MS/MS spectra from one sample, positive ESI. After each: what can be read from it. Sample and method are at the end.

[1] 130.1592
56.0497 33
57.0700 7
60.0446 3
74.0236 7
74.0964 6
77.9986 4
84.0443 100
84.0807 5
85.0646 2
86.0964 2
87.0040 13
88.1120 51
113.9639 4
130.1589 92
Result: Ion formula C8H20N+; adduct and structure open. This scan alone may not settle the call. Observed at 6.6 min.

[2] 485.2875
55.0544 6 C4H7+
57.0337 6 C3H5O+
57.0700 27 C4H9+
67.0542 8 C5H7+
69.0699 7 C5H9+
71.0855 21 C5H11+
81.0698 11 C6H9+
83.0854 7 C6H11+
85.1010 11 C6H13+
93.0700 4 C7H9+
95.0854 16 C7H11+
97.1010 4
98.9841 19 H4O4P+
107.0853 3
109.1011 7 C8H13+
155.0103 11 C3H8O5P+
313.2730 100 C19H37O3+
449.2628 7
Result: Tentatively the lipid LPG 16:0 (C22H45O9P, [M+H]+). Estimated probability 0.64. Observed at 6.6 min.

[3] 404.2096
57.0701 11 C4H9+
67.0543 8 C5H7+
69.0699 11 C5H9+
71.0855 10 C5H11+
76.0214 30 C2H6NS+
79.0541 7 C6H7+
81.0698 10 C6H9+
83.0490 9 C5H7O+
93.0696 11 C7H9+
95.0854 8 C7H11+
105.0697 7 C8H9+
118.0320 14 C4H8NOS+
122.0269 100 C3H8NO2S+
146.0268 10 C5H8NO2S+
164.0373 81 C5H10NO3S+
195.1741 7 C13H23O+
223.1688 65 C14H23O2+
241.1790 14 C14H25O3+
Result: Likely formula C19H33NO6S ([M+H]+, ion C19H34NO6S+). This scan alone may not settle the call. Estimated probability 0.89. Observed at 6.6 min.

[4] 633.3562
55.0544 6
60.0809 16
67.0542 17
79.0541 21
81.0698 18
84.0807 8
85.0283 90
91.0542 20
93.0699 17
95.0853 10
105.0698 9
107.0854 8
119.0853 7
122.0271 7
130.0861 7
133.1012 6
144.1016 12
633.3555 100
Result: Low-mass fragments fit 144.1016 C7H14NO2+, 133.1012 C10H13+, 130.0861 C6H12NO2+, 119.0853 C9H11+, 107.0854 C8H11+, 105.0698 C8H9+, 95.0853 C7H11+, 93.0699 C7H9+, 91.0542 C7H7+, 85.0283 C4H5O2+, 84.0807 C5H10N+, 81.0698 C6H9+, 79.0541 C6H7+, 67.0542 C5H7+, 60.0809 C3H10N+, 55.0544 C4H7+. Tentative formulas, best first: C34H53N2O7S+, score 0.23. Observed at 6.6 min.

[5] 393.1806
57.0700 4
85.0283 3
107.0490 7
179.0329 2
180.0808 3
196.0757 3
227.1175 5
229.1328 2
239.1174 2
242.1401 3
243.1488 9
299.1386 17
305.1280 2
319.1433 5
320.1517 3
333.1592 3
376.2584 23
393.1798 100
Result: Probably not a sample metabolite as such: calcium adduct ion, CaC17H29N4O4+. Estimated probability 0.67. Observed at 6.6 min.

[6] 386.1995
56.0496 11 C3H6N+
67.0542 11 C5H7+
76.0214 9 C2H6NS+
79.0541 9 C6H7+
81.0698 12 C6H9+
84.0443 47 C4H6NO+
88.0392 7 C3H6NO2+
93.0698 8 C7H9+
95.0854 5 C7H11+
107.0854 6 C8H11+
121.1010 6 C9H13+
122.0268 21 C3H8NO2S+
123.1167 5 C9H15+
130.0497 100 C5H8NO3+
139.0211 7 C7H7OS+
164.0373 14 C5H10NO3S+
205.1580 6 C14H21O+
223.1687 8 C14H23O2+
Result: Likely formula C19H31NO5S ([M+H]+, ion C19H32NO5S+). Estimated probability 0.80. Observed at 6.6 min.

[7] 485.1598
57.0700 29 C4H9+
71.0855 21 C5H11+
81.0698 10 C6H9+
85.1010 11 C6H13+
95.0854 13 C7H11+
98.9840 19
107.0490 18 C7H7O+
109.0282 10 C6H5O2+
155.0102 13
165.0180 20 C8H5O4+
177.0179 25 C9H5O4+
195.0285 25 C9H7O5+
285.0753 9 C16H13O5+
297.0748 12 C17H13O5+
313.2730 100
379.1169 15 C22H19O6+
391.1164 25 C23H19O6+ (loss of C6H6O)
449.2641 8
Result: Likely formula C29H24O7 ([M+H]+, ion C29H25O7+). Estimated probability 0.96. Observed at 6.6 min.

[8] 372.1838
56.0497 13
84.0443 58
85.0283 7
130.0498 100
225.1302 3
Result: Tentative formulas, best first: C18H30NO5S+, score 0.87. If right, neutral C18H29NO5S, [M+H]+. Assuming C18H30NO5S+: fragment formulas: 130.0498 C5H8NO3+, 85.0283 C4H5O2+, 84.0443 C4H6NO+, 56.0497 C3H6N+. Observed at 6.6 min.

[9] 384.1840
56.0497 12 C3H6N+
84.0443 54 C4H6NO+
85.0283 4
88.0393 4 C3H6NO2+
91.0540 2
105.0697 2
130.0498 100 C5H8NO3+
162.0219 2
221.1531 5 C14H21O2+
237.1305 3
Result: Likely formula C19H29NO5S ([M+H]+, ion C19H30NO5S+). Likely class: Carboxylic acids and derivatives. Estimated probability 0.77. Observed at 6.6 min.

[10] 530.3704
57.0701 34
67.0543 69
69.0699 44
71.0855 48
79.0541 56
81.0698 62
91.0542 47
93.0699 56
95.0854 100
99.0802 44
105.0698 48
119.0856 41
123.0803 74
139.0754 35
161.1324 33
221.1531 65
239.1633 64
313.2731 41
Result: Low-mass fragments fit 161.1324 C12H17+, 123.0803 C8H11O+, 119.0856 C9H11+, 105.0698 C8H9+, 99.0802 C6H11O+, 95.0854 C7H11+, 93.0699 C7H9+, 91.0542 C7H7+, 81.0698 C6H9+, 79.0541 C6H7+, 71.0855 C5H11+, 69.0699 C5H9+, 67.0543 C5H7+, 57.0701 C4H9+. Tentative formulas, best first: C28H52NO8+, score 0.26. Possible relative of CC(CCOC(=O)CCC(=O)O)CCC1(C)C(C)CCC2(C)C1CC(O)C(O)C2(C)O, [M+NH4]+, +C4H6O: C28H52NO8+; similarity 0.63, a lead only. Observed at 6.6 min.

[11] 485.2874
57.0337 7 C3H5O+
57.0700 28 C4H9+
71.0855 20 C5H11+
81.0698 8 C6H9+
85.1010 11 C6H13+
95.0854 12 C7H11+
98.9841 19 H4O4P+
107.0490 14 C7H7O+
109.0283 8 C6H5O2+
155.0102 11 C3H8O5P+
165.0180 13 C8H5O4+
177.0180 18 C9H5O4+
195.0285 17 C9H7O5+
297.0753 9
313.2731 100 C19H37O3+
379.1165 11
391.1166 22
449.2652 8 C22H42O7P+ (loss of 2 H2O)
Result: Tentatively the lipid LPG 16:0 (C22H45O9P, [M+H]+). Estimated probability 0.64. Observed at 6.6 min.

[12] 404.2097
57.0700 10 C4H9+
67.0543 9 C5H7+
69.0699 11 C5H9+
71.0855 10 C5H11+
76.0215 31 C2H6NS+
81.0698 10 C6H9+
83.0490 12 C5H7O+
93.0698 10 C7H9+
95.0852 10 C7H11+
118.0317 14 C4H8NOS+
122.0269 100 C3H8NO2S+
146.0269 13 C5H8NO2S+
164.0373 79 C5H10NO3S+
175.0152 16
223.1689 80 C14H23O2+
241.1791 13 C14H25O3+
331.1300 12
387.1924 14
Result: Likely formula C19H33NO6S ([M+H]+, ion C19H34NO6S+). This scan alone may not settle the call. Estimated probability 0.90. Observed at 6.6 min.

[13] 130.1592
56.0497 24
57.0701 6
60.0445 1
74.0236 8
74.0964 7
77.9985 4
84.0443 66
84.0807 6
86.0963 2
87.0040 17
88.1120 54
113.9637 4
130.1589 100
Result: Ion formula C8H20N+; adduct and structure open. Observed at 6.6 min.

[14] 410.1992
67.0542 15 C5H7+
76.0214 23 C2H6NS+
79.0541 16 C6H7+
81.0699 13 C6H9+
84.0806 15 C5H10N+
91.0541 27 C7H7+
93.0698 16 C7H9+
95.0854 13 C7H11+
105.0698 20 C8H9+
117.0699 21 C9H9+
119.0853 11 C9H11+
122.0269 100 C3H8NO2S+
129.0700 12 C10H9+
130.0498 19 C5H8NO3+
131.0853 18 C10H11+
145.1010 16 C11H13+
164.0374 60 C5H10NO3S+
187.1483 20 C14H19+
Result: Likely formula C21H31NO5S ([M+H]+, ion C21H32NO5S+). Estimated probability 0.77. Observed at 6.7 min.
Chance of each structure for C21H31NO5S [M+H]+: CCCCCC=CC=CC=CC=CC(CC(=O)O)SCC(NC(C)=O)C(=O)O (in silico) 0.20; none of these 0.80

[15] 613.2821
81.0698 12 C6H9+
105.0698 13 C8H9+
107.0854 13 C8H11+
119.0855 12 C9H11+
126.0218 91 C2H8NO3S+
145.1011 12 C11H13+
157.1012 13 C12H13+
159.1166 14 C12H15+
199.1479 13 C15H19+
208.0636 16 C7H14NO4S+
209.1324 24
227.1430 19 C16H19O+
319.2410 22
337.2517 37
462.2664 100
480.2769 66
498.2871 41
516.2982 17 C26H46NO7S+ (loss of H3NO3S)
Result: Ion formula C26H49N2O10S2+; adduct and structure open. Estimated probability 0.97. Observed at 6.7 min.

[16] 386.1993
56.0497 14 C3H6N+
67.0542 11 C5H7+
76.0215 7 C2H6NS+
79.0541 11 C6H7+
81.0698 11 C6H9+
84.0443 56 C4H6NO+
88.0392 9 C3H6NO2+
93.0699 8 C7H9+
95.0854 5 C7H11+
97.0647 5 C6H9O+
107.0854 6 C8H11+
121.1012 6 C9H13+
122.0270 16 C3H8NO2S+
123.1167 5 C9H15+
130.0498 100 C5H8NO3+
164.0374 10 C5H10NO3S+
205.1585 8 C14H21O+
223.1689 16 C14H23O2+
Result: Likely formula C19H31NO5S ([M+H]+, ion C19H32NO5S+). Likely class: Carboxylic acids and derivatives. Estimated probability 0.79. Observed at 6.7 min.

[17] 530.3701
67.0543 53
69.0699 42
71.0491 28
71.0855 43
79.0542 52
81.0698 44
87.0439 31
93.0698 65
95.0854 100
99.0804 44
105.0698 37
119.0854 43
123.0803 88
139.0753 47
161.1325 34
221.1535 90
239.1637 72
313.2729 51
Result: Low-mass fragments fit 161.1325 C12H17+, 123.0803 C8H11O+, 119.0854 C9H11+, 105.0698 C8H9+, 99.0804 C6H11O+, 95.0854 C7H11+, 93.0698 C7H9+, 87.0439 C4H7O2+, 81.0698 C6H9+, 79.0542 C6H7+, 71.0855 C5H11+, 71.0491 C4H7O+, 69.0699 C5H9+, 67.0543 C5H7+. Tentative formulas, best first: C28H52NO8+, score 0.41. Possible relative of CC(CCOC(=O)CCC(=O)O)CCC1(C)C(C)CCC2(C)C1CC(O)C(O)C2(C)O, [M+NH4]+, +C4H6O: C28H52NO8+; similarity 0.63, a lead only. Observed at 6.7 min.

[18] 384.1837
56.0497 15 C3H6N+
67.0544 3
81.0698 4
84.0443 58 C4H6NO+
85.0284 12 C4H5O2+
88.0393 6 C3H6NO2+
91.0542 2
95.0856 2
105.0696 4
107.0490 3
130.0498 100 C5H8NO3+
162.0217 4
221.1530 6 C14H21O2+
237.1313 2
Result: Likely formula C19H29NO5S ([M+H]+, ion C19H30NO5S+). Estimated probability 0.77. Observed at 6.7 min.

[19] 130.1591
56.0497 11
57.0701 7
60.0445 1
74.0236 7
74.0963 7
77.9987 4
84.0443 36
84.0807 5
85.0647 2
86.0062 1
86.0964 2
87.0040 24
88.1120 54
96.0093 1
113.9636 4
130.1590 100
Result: Ion formula C8H20N+; adduct and structure open. Observed at 6.7 min.

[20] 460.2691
69.0335 5 C4H5O+
85.0283 2
91.0542 3
107.0854 13 C8H11+
119.0854 100 C9H11+
129.0545 3
135.0803 20 C9H11O+
149.0960 2
281.1375 3
415.2100 7 C24H31O6+ (loss of C2H7N)
Result: Best ion formula, uncertain: C26H38NO6+. This scan alone may not settle the call. Estimated probability 0.70. Observed at 6.7 min.

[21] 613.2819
81.0698 12 C6H9+
95.0854 13 C7H11+
105.0698 12 C8H9+
126.0218 86 C2H8NO3S+
157.1007 12 C12H13+
159.1167 15 C12H15+
185.1323 11 C14H17+
199.1481 12 C15H19+
208.0634 14 C7H14NO4S+
209.1322 21
213.1633 13 C16H21+
227.1431 15 C16H19O+
319.2420 21
337.2518 37
462.2663 100
480.2771 62
498.2875 38
516.2972 17 C26H46NO7S+ (loss of H3NO3S)
Result: [M+NH4]+ of C26H45NO10S2; a weak lead is 3-Sulfocholyltaurine, CC(CCC(=O)NCCS(=O)(=O)O)C1CCC2C3C(O)CC4CC(OS(=O)(=O)O)CCC4(C)C3CC(O)C12C or something close to it. Likely class: Steroids and steroid derivatives. Estimated probability 0.52. Observed at 6.7 min.
Chance of each structure for C26H45NO10S2 [M+NH4]+: 3-Sulfocholyltaurine, CC(CCC(=O)NCCS(=O)(=O)O)C1CCC2C3C(O)CC4CC(OS(=O)(=O)O)CCC4(C)C3CC(O)C12C 0.26; CC(CCC(=O)NCCS(=O)(=O)O)C1CCC2C3C(OS(=O)(=O)O)CC4CC(O)CCC4(C)C3CC(O)C12C 0.16; none of these 0.58

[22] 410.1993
67.0542 13 C5H7+
76.0215 26 C2H6NS+
79.0541 21 C6H7+
81.0697 12 C6H9+
91.0541 28 C7H7+
93.0699 12 C7H9+
95.0852 11 C7H11+
105.0699 20 C8H9+
107.0854 10 C8H11+
117.0698 24 C9H9+
119.0854 14 C9H11+
122.0269 100 C3H8NO2S+
129.0700 10 C10H9+
130.0497 16 C5H8NO3+
131.0854 25 C10H11+
145.1007 13 C11H13+
164.0372 53 C5H10NO3S+
187.1479 18 C14H19+
Result: Likely formula C21H31NO5S ([M+H]+, ion C21H32NO5S+). Estimated probability 0.77. Observed at 6.7 min.
Chance of each structure for C21H31NO5S [M+H]+: CCCCCC=CC=CC=CC=CC(CC(=O)O)SCC(NC(C)=O)C(=O)O (in silico) 0.20; none of these 0.80

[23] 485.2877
57.0337 6 C3H5O+
57.0701 26 C4H9+
67.0543 6 C5H7+
71.0855 19 C5H11+
81.0698 9 C6H9+
83.0854 6 C6H11+
85.1011 9 C6H13+
95.0855 11 C7H11+
98.9841 18 H4O4P+
107.0491 10 C7H7O+
155.0101 10 C3H8O5P+
165.0181 10 C8H5O4+
177.0180 13 C9H5O4+
195.0289 13 C9H7O5+
313.2732 100 C19H37O3+
379.1176 8
391.1166 18
449.2643 8 C22H42O7P+ (loss of 2 H2O)
Result: Tentatively the lipid LPG 16:0 (C22H45O9P, [M+H]+). Estimated probability 0.64. Observed at 6.8 min.

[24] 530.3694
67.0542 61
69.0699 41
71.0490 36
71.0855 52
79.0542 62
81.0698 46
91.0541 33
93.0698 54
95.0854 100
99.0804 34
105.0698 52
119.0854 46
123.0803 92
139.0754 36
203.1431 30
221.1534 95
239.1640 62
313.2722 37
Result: Tentative formulas, best first: C28H52NO8+, score 0.77. Assuming C28H52NO8+: fragments: 313.2722 C19H37O3+, 239.1640 C14H23O3+, 221.1534 C14H21O2+, 203.1431 C14H19O+, 139.0754 C8H11O2+, 123.0803 C8H11O+, 119.0854 C9H11+, 105.0698 C8H9+, 99.0804 C6H11O+, 95.0854 C7H11+, 93.0698 C7H9+, 91.0541 C7H7+, 81.0698 C6H9+, 79.0542 C6H7+, 71.0855 C5H11+, 71.0490 C4H7O+, 69.0699 C5H9+, 67.0542 C5H7+. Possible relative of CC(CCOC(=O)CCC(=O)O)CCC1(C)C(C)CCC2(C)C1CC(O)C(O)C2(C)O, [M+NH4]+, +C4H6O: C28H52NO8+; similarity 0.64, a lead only. Observed at 6.8 min.

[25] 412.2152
56.0496 9 C3H6N+
67.0542 10 C5H7+
69.0699 5 C5H9+
76.0215 12 C2H6NS+
79.0541 10 C6H7+
81.0698 7 C6H9+
84.0443 50 C4H6NO+
91.0541 14 C7H7+
93.0698 8 C7H9+
95.0853 7 C7H11+
105.0699 13 C8H9+
118.0320 5 C4H8NOS+
119.0854 12 C9H11+
122.0269 18 C3H8NO2S+
130.0498 100 C5H8NO3+
133.1008 8 C10H13+
164.0378 9 C5H10NO3S+
189.1638 6 C14H21+
Result: Likely formula C21H33NO5S ([M+H]+, ion C21H34NO5S+). Likely class: Carboxylic acids and derivatives. Estimated probability 0.86. Observed at 6.8 min.
Chance of each structure for C21H33NO5S [M+H]+: CCCCCCCC=CC=CC=CC(CC(=O)O)SCC(NC(C)=O)C(=O)O (in silico) 0.11; none of these 0.89

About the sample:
Sample origin: Mus musculus
Instrument: Q Exactive
Study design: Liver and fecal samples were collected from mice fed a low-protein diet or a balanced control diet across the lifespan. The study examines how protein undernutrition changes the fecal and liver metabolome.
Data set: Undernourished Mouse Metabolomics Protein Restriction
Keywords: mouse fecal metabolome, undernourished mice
